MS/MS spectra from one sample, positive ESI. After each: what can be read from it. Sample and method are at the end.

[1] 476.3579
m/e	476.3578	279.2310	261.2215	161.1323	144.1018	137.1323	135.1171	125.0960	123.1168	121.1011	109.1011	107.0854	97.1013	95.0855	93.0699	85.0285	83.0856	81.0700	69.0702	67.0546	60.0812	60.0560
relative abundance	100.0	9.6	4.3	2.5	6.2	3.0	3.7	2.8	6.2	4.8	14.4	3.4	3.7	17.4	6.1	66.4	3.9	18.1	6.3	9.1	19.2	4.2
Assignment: A weak lead: CAR 18:0;O3, C25H49NO7, [M+H]+. It comes off at 3.9 min.
Assigned peaks: 476.3578 precursor; 261.2215 C18H29O+; 144.1018 C7H14NO2+; 137.1323 C10H17+; 135.1171 C10H15+; 125.0960 C8H13O+; 123.1168 C9H15+; 121.1011 C9H13+; 109.1011 C8H13+; 107.0854 C8H11+; 97.1013 C7H13+; 95.0855 C7H11+; 93.0699 C7H9+; 85.0285 C4H5O2+; 83.0856 C6H11+; 81.0700 C6H9+; 69.0702 C5H9+; 67.0546 C5H7+; 60.0812 C3H10N+

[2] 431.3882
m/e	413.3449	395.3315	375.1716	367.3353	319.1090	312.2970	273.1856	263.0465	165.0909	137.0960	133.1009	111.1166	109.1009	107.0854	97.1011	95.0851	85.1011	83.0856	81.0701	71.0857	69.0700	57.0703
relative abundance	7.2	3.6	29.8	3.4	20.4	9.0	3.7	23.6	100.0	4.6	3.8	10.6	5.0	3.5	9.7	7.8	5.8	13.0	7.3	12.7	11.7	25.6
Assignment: Likely alpha-Tocopherol, Cc1c(C)c2c(c(C)c1O)CCC(C)(CCCC(C)CCCC(C)CCCC(C)C)O2 or a close isomer (C29H50O2, [M+H]+). Class: Prenol lipids. It comes off at 7.6 min.
Assigned peaks: 165.0909 C10H13O2+; 137.0960 C9H13O+; 111.1166 C8H15+; 109.1009 C8H13+; 97.1011 C7H13+; 95.0851 C7H11+; 85.1011 C6H13+; 83.0856 C6H11+; 81.0701 C6H9+; 71.0857 C5H11+; 69.0700 C5H9+; 57.0703 C4H9+
Possible structures for C29H50O2 [M+H]+ (probability): 0.46 alpha-Tocopherol, Cc1c(C)c2c(c(C)c1O)CCC(C)(CCCC(C)CCCC(C)CCCC(C)C)O2; 0.03 COc1cc2c(c(C)c1C)OC(C)(CCCC(C)CCCC(C)CCCC(C)C)CC2; 0.51 not listed

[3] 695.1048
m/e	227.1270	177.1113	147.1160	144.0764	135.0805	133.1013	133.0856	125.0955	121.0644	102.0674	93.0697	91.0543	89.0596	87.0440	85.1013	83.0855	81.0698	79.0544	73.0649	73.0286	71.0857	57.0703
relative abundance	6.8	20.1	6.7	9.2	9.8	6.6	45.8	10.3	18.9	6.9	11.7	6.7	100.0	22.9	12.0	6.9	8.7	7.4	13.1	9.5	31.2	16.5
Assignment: By mass alone: 144.0764 C5H10N3O2+, 135.0805 C9H11O+, 133.1013 C10H13+, 133.0856 C6H13O3+, 125.0955 C8H13O+, 121.0644 C8H9O+, 93.0697 C7H9+, 91.0543 C7H7+, 89.0596 C4H9O2+, 87.0440 C4H7O2+, 85.1013 C6H13+, 83.0855 C6H11+, 81.0698 C6H9+, 79.0544 C6H7+, 73.0649 C4H9O+, 73.0286 C3H5O2+, 71.0857 C5H11+. Formula: undetermined. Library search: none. It comes off at 6.5 min.

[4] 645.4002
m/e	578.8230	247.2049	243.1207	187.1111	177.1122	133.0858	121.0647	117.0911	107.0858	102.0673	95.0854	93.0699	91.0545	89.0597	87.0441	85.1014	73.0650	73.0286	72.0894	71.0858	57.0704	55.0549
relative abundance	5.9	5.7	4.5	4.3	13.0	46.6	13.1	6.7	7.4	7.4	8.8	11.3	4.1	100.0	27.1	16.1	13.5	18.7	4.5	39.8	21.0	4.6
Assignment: By mass alone: 133.0858 C6H13O3+, 121.0647 C8H9O+, 117.0911 C6H13O2+, 107.0858 C8H11+, 95.0854 C7H11+, 93.0699 C7H9+, 89.0597 C4H9O2+, 87.0441 C4H7O2+, 85.1014 C6H13+, 73.0650 C4H9O+, 73.0286 C3H5O2+, 71.0858 C5H11+. Formula candidates: C37H57O9+ 0.44. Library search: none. It comes off at 6.5 min.

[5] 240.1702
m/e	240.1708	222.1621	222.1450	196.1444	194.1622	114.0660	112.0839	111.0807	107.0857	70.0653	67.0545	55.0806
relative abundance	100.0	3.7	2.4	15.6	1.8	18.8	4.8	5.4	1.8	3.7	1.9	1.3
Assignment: Ion formula probably C12H22N3O2+. It comes off at 2.7 min.
Assigned peaks: 240.1708 precursor; 196.1444 C10H18N3O+; 114.0660 C4H8N3O+; 111.0807 C7H11O+; 107.0857 C8H11+; 70.0653 C4H8N+; 67.0545 C5H7+

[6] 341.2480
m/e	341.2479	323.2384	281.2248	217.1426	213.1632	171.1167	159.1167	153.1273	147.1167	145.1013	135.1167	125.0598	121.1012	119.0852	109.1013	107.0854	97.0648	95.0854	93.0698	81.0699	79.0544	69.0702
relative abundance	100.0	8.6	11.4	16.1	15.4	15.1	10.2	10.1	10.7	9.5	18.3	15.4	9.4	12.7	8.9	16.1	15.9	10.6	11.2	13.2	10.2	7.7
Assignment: C23H33O2+; most likely C23H36O4 as [M+H-2H2O]+. No structure assigned. Class: Steroids and steroid derivatives. It comes off at 4.6 min.
Assigned peaks: 341.2479 precursor; 213.1632 C16H21+; 171.1167 C13H15+; 159.1167 C12H15+; 153.1273 C10H17O+; 147.1167 C11H15+; 145.1013 C11H13+; 135.1167 C10H15+; 125.0598 C7H9O2+; 121.1012 C9H13+; 119.0852 C9H11+; 109.1013 C8H13+; 107.0854 C8H11+; 97.0648 C6H9O+; 95.0854 C7H11+; 93.0698 C7H9+; 81.0699 C6H9+; 79.0544 C6H7+; 69.0702 C5H9+
Possible structures for C23H36O4 [M+H-2H2O]+ (probability): 0.08 CC(CC(=O)O)C1CCC2C3C=CC4CC(O)CCC4(C)C3CC(O)C12C; 0.03 CC(CC(=O)O)C1C=CC2C3C(O)CC4CC(O)CCC4(C)C3CCC12C (in silico); 0.89 not listed

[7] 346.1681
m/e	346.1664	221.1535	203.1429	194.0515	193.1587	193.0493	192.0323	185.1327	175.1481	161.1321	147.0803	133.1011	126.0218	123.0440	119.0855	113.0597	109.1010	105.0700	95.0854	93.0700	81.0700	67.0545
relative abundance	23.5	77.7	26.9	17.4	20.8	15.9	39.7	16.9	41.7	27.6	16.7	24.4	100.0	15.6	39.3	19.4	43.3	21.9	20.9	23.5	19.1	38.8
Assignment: A weak lead: FA 14:3;O amide of taurine, C16H27NO5S, [M+H]+. It comes off at 2.8 min.
Assigned peaks: 346.1664 precursor; 221.1535 C14H21O2+; 203.1429 C14H19O+; 193.1587 C13H21O+; 192.0323 C6H10NO4S+; 185.1327 C14H17+; 175.1481 C13H19+; 161.1321 C12H17+; 147.0803 C10H11O+; 133.1011 C10H13+; 126.0218 C2H8NO3S+; 123.0440 C7H7O2+; 119.0855 C9H11+; 113.0597 C6H9O2+; 109.1010 C8H13+; 105.0700 C8H9+; 95.0854 C7H11+; 93.0700 C7H9+; 81.0700 C6H9+; 67.0545 C5H7+

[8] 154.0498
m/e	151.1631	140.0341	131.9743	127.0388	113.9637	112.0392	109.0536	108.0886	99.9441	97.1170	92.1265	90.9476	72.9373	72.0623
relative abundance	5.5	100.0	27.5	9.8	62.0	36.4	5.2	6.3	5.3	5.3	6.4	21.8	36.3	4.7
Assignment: C7H8NO3+; most likely C7H7NO3 as [M+H]+. No structure assigned. Much of the strong signal is not assigned to this ion. It comes off at 1.6 min.

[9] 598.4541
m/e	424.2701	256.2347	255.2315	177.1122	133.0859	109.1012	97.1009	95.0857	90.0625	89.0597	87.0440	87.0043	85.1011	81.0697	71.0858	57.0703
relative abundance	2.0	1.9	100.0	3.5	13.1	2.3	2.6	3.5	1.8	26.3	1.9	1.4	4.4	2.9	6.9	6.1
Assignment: Likely CCCCCCCCCCCCCC(=O)OCCOCCOCCOCCOCCOCCOCCOCCO or a close isomer (C30H60O10, [M+NH4]+). Class: Fatty Acyls. It comes off at 7.5 min.
Assigned peaks: 255.2315 C16H31O2+; 133.0859 C6H13O3+; 89.0597 C4H9O2+; 85.1011 C6H13+; 71.0858 C5H11+; 57.0703 C4H9+
Possible structures for C30H60O10 [M+NH4]+ (probability): 0.74 CCCCCCCCCCCCCC(=O)OCCOCCOCCOCCOCCOCCOCCOCCO; 0.26 not listed

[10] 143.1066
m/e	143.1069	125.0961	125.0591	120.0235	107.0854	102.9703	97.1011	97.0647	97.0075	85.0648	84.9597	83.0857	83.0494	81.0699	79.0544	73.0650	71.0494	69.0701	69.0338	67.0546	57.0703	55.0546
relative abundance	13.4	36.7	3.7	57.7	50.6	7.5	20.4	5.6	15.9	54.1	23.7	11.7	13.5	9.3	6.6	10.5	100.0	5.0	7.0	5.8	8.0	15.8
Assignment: C8H15O2+; most likely C8H14O2 as [M+H]+. No structure assigned. It comes off at 0.7 min.
Assigned peaks: 143.1069 precursor; 125.0961 C8H13O+; 107.0854 C8H11+; 97.1011 C7H13+; 97.0647 C6H9O+; 85.0648 C5H9O+; 83.0857 C6H11+; 83.0494 C5H7O+; 81.0699 C6H9+; 79.0544 C6H7+; 73.0650 C4H9O+; 71.0494 C4H7O+; 69.0701 C5H9+; 69.0338 C4H5O+; 67.0546 C5H7+; 57.0703 C4H9+; 55.0546 C4H7+

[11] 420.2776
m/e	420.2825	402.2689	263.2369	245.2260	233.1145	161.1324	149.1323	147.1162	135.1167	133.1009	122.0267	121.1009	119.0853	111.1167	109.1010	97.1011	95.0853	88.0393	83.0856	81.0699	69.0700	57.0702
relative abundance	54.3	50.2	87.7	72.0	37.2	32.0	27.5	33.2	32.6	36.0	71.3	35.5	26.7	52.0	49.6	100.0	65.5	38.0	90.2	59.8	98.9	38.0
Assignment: Formula candidates: C21H42NO5S+ 0.72; C24H39ClN3O+ 0.26. Top candidate: [M+H]+ of C21H41NO5S. Assuming C21H42NO5S+: main product ions: 263.2369 C18H31O+, 245.2260 C18H29+, 161.1324 C12H17+, 149.1323 C11H17+, 147.1162 C11H15+, 135.1167 C10H15+, 133.1009 C10H13+, 122.0267 C3H8NO2S+, 121.1009 C9H13+, 119.0853 C9H11+, 111.1167 C8H15+, 109.1010 C8H13+, 97.1011 C7H13+, 95.0853 C7H11+, 88.0393 C3H6NO2+, 83.0856 C6H11+, 81.0699 C6H9+, 69.0700 C5H9+, 57.0702 C4H9+. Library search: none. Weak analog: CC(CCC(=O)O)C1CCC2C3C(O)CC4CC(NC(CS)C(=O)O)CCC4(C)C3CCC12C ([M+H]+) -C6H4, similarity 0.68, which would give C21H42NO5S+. It comes off at 5.0 min.

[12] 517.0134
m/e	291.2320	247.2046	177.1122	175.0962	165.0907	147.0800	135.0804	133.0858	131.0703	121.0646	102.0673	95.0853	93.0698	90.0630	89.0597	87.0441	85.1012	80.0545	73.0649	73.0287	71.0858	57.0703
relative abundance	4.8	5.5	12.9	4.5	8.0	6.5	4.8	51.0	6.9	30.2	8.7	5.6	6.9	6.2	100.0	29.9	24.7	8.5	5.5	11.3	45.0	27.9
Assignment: By mass alone: 147.0800 C10H11O+, 133.0858 C6H13O3+, 131.0703 C6H11O3+, 121.0646 C8H9O+, 95.0853 C7H11+, 93.0698 C7H9+, 89.0597 C4H9O2+, 87.0441 C4H7O2+, 85.1012 C6H13+, 73.0649 C4H9O+, 73.0287 C3H5O2+, 71.0858 C5H11+. Formula candidates: C15H19O16P2+ 0.09. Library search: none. It comes off at 6.7 min.

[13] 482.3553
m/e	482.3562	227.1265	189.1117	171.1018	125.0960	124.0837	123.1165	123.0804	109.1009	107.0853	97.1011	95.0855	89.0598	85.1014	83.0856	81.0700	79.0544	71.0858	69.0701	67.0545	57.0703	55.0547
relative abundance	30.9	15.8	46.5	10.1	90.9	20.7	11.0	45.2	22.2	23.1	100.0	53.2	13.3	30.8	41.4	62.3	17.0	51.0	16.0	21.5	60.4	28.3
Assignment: By mass alone: 171.1018 C9H15O3+, 125.0960 C8H13O+, 123.1165 C9H15+, 123.0804 C8H11O+, 109.1009 C8H13+, 107.0853 C8H11+, 97.1011 C7H13+, 95.0855 C7H11+, 89.0598 C4H9O2+, 85.1014 C6H13+, 83.0856 C6H11+, 81.0700 C6H9+, 79.0544 C6H7+, 71.0858 C5H11+, 69.0701 C5H9+, 67.0545 C5H7+. Formula: undetermined. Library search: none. It comes off at 8.5 min.

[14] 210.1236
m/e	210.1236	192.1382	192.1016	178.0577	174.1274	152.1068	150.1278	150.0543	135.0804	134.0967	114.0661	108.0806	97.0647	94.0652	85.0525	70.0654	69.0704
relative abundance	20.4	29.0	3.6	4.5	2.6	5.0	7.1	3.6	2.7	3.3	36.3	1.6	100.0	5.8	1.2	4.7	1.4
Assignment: C10H16N3O2+; most likely C10H15N3O2 as [M+H]+. No structure assigned. It comes off at 0.4 min.
Assigned peaks: 210.1236 precursor; 152.1068 C9H14NO+; 114.0661 C4H8N3O+; 97.0647 C6H9O+; 94.0652 C6H8N+; 70.0654 C4H8N+

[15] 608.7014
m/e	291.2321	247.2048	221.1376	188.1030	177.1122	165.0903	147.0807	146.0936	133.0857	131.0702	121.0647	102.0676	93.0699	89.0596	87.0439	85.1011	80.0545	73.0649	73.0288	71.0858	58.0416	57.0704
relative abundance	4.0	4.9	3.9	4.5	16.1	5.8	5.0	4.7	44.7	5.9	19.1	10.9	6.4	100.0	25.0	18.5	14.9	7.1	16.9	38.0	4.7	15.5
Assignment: By mass alone: 133.0857 C6H13O3+, 131.0702 C6H11O3+, 121.0647 C8H9O+, 93.0699 C7H9+, 89.0596 C4H9O2+, 87.0439 C4H7O2+, 85.1011 C6H13+, 73.0649 C4H9O+, 73.0288 C3H5O2+, 71.0858 C5H11+. Formula: undetermined. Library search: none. It comes off at 6.5 min.

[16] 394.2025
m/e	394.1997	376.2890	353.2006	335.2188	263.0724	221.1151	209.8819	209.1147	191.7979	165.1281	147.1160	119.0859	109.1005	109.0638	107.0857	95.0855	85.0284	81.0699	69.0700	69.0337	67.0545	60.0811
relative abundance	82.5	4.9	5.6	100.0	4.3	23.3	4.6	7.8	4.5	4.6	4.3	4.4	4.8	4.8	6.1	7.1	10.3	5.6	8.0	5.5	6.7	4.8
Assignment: By mass alone: 107.0857 C8H11+, 95.0855 C7H11+, 85.0284 C4H5O2+, 81.0699 C6H9+, 69.0700 C5H9+, 69.0337 C4H5O+, 67.0545 C5H7+. Formula: undetermined. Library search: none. It comes off at 5.6 min.

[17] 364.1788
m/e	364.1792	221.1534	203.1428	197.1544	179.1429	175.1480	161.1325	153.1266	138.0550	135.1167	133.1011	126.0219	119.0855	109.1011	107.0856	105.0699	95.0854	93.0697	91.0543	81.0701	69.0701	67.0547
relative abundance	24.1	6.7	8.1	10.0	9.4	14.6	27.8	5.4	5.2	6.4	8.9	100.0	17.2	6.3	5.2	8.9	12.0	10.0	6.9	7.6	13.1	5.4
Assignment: Ion formula probably C16H30NO6S+. It comes off at 3.8 min.
Assigned peaks: 364.1792 precursor; 221.1534 C14H21O2+; 203.1428 C14H19O+; 179.1429 C12H19O+; 175.1480 C13H19+; 161.1325 C12H17+; 153.1266 C10H17O+; 138.0550 C7H8NO2+; 135.1167 C10H15+; 133.1011 C10H13+; 126.0219 C2H8NO3S+; 119.0855 C9H11+; 109.1011 C8H13+; 107.0856 C8H11+; 105.0699 C8H9+; 95.0854 C7H11+; 93.0697 C7H9+; 91.0543 C7H7+; 81.0701 C6H9+; 69.0701 C5H9+; 67.0547 C5H7+

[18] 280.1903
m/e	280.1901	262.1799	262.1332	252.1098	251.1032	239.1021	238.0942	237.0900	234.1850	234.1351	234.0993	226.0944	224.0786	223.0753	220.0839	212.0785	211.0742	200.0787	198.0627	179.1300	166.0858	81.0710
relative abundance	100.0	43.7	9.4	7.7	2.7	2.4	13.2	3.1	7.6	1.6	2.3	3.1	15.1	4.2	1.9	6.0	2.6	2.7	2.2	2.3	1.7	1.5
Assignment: Ion formula probably C16H26NO3+. It comes off at 3.5 min.

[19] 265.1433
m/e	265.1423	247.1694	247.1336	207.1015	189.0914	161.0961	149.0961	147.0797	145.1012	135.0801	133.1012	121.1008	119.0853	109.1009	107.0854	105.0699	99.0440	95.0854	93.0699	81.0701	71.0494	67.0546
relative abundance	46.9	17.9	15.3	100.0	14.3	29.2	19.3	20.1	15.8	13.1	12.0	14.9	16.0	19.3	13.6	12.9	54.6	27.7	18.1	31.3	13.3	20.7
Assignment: The ion is C15H21O4+. This scan alone may not settle the call. It comes off at 4.5 min.
Assigned peaks: 265.1423 precursor; 247.1336 C15H19O3+; 207.1015 C12H15O3+; 189.0914 C12H13O2+; 161.0961 C11H13O+; 149.0961 C10H13O+; 147.0797 C10H11O+; 145.1012 C11H13+; 135.0801 C9H11O+; 133.1012 C10H13+; 121.1008 C9H13+; 119.0853 C9H11+; 109.1009 C8H13+; 107.0854 C8H11+; 105.0699 C8H9+; 99.0440 C5H7O2+; 95.0854 C7H11+; 93.0699 C7H9+; 81.0701 C6H9+; 71.0494 C4H7O+; 67.0546 C5H7+

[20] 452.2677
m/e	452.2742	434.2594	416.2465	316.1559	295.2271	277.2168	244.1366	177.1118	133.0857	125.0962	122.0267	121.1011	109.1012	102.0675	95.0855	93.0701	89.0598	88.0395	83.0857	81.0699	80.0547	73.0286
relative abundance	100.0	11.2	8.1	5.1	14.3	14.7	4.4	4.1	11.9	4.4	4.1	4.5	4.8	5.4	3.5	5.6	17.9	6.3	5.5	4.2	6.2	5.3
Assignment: Precursor loses 2 H2O to 416.2465. By mass alone: 133.0857 C6H13O3+, 125.0962 C8H13O+, 121.1011 C9H13+, 109.1012 C8H13+, 95.0855 C7H11+, 93.0701 C7H9+, 89.0598 C4H9O2+, 88.0395 C3H6NO2+, 83.0857 C6H11+, 81.0699 C6H9+, 73.0286 C3H5O2+. Formula: undetermined. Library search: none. It comes off at 3.8 min.

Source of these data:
Source given for the study: environmental samples
Mass spectrometer: Q Exactive
Study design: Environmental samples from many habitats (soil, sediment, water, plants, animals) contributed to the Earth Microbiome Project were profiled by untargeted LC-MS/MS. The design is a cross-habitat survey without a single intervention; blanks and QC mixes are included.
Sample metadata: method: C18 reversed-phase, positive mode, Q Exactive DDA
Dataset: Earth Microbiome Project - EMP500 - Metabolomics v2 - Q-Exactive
